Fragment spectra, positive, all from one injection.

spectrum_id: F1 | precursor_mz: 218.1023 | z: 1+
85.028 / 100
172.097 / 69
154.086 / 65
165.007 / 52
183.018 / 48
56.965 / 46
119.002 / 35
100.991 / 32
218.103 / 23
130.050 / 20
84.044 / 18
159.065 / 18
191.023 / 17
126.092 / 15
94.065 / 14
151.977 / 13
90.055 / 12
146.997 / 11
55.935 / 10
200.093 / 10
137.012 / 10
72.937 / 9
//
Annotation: Likely formula C9H15NO5 ([M+H]+, ion C9H16NO5+). (p = 0.89). Eluted at 1.0 min. Energy setting: 40.
Ranked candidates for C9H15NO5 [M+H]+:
- CC(=O)C(CCC(=O)O)NC(C)C(=O)O (in silico): 8%
- 6-amino-3,3-dimethyl-2-oxoheptanedioic acid, CC(C)(CCC(N)C(=O)O)C(=O)C(=O)O: 3%
- not listed: 89%
Annotated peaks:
- 218.103 precursor
- 200.093 C9H14NO4+ (H2O lost)
- 172.097 C8H14NO3+ (CH2O2 lost)
- 159.065 C7H11O4+ (C2H5NO lost)
- 154.086 C8H12NO2+ (CH2O2 + H2O lost)
- 130.050 C5H8NO3+ (C4H8O2 lost)
- 126.092 C7H12NO+ (C2H4O4 lost)
- 94.065 C6H8N+
- 90.055 C3H8NO2+
- 85.028 C4H5O2+
- 84.044 C4H6NO+

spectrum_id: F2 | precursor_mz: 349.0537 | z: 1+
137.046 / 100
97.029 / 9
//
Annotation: Likely Inosine-5'-monophosphate, O=c1nc[nH]c2c1ncn2C1OC(COP(=O)(O)O)C(O)C1O (C10H13N4O8P, [M+H]+). Class: Purine nucleotides. (p = 0.88). Eluted at 1.0 min. Energy setting: 40.
Ranked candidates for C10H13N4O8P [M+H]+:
- Inosine-5'-monophosphate, O=c1nc[nH]c2c1ncn2C1OC(COP(=O)(O)O)C(O)C1O: 88%
- not listed: 12%
Annotated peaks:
- 137.046 C5H5N4O+ (*n1cnc2c(=O)nc[nH]c21)
- 97.029 C5H5O2+

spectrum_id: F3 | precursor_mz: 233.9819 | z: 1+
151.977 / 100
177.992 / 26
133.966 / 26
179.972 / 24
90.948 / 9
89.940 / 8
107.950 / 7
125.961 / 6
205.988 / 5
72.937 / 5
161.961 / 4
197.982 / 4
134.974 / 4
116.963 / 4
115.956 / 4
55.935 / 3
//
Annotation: Reads as inorganic or metal-containing ion. (p = 0.80). Eluted at 1.0 min. Energy setting: 40.

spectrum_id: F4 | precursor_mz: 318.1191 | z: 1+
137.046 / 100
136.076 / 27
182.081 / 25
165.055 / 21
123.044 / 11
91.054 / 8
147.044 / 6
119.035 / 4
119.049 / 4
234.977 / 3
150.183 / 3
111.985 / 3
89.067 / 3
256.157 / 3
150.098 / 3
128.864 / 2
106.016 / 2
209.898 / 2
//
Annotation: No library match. Candidate ion formulas, none certain: C14H24NO3S2+, score 0.19. Small ions: 136.076 C8H10NO+, 91.054 C7H7+. Commonly read as 136.076 (tyrosine immonium), though other structures fit. Eluted at 1.1 min. Energy setting: 40.

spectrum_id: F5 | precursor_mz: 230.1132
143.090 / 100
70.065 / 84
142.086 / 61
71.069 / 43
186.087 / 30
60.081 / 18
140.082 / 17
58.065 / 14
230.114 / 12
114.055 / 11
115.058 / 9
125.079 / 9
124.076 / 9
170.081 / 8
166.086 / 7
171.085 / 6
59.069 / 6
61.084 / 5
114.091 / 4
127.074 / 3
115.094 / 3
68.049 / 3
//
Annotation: Tentative composition C9H16N3O4+. The call may need more than this one scan. (p = 0.75) The spectrum may be mixed. Eluted at 1.1 min. Energy setting: 40.
Ranked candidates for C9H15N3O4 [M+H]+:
- prolylasparagine, NC(=O)CC(NC(=O)C1CCCN1)C(=O)O: 10%
- not listed: 90%
Annotated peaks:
- 230.114 precursor
- 186.087 C7H12N3O3+ (C2H4O lost)
- 170.081 C8H12NO3+ (CH4N2O lost)
- 142.086 C7H12NO2+ (C2H4N2O2 lost)
- 140.082 C6H10N3O+ (C3H6O3 lost)
- 124.076 C7H10NO+
- 114.055 C5H8NO2+
- 70.065 C4H8N+
- 60.081 C3H10N+
- 58.065 C3H8N+

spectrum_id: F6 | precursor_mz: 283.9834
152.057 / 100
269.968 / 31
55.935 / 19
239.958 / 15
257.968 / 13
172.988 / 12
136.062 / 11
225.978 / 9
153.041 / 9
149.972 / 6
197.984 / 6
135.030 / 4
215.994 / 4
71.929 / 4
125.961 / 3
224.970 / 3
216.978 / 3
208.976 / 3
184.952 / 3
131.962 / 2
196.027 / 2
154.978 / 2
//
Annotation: Reads as inorganic or metal-containing ion. (p = 0.65) The spectrum may be mixed. Eluted at 1.1 min. Energy setting: 40.

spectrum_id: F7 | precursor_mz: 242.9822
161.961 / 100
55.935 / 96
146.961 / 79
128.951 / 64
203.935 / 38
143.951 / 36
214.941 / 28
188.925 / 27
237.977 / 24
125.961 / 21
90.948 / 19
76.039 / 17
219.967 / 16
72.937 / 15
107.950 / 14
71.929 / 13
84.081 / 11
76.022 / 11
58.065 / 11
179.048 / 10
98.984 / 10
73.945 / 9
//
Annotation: Reads as inorganic or metal-containing ion. (p = 0.80). Eluted at 1.2 min. Energy setting: 40.

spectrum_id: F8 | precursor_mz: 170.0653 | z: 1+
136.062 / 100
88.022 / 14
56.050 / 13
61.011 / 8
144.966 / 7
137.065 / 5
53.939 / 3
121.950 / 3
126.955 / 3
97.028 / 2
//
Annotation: Reads as multiply charged ion. Another ion of the same compound would help confirm this. (p = 0.90). Eluted at 1.2 min. Energy setting: 40.

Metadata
Organism: Homo sapiens
Acquired on: Thermo Q Exactive HF-X Orbitrap
Method: reversed phase C18, positive mode
Treatment: beta-glucan
Material: monocytes (cultured cells)
Sample: sample source: Cultured cells; chromatography: Reversed phase; ACQUITY UPLC BEH C18 (100 x 2.1mm,1.7um)
Study: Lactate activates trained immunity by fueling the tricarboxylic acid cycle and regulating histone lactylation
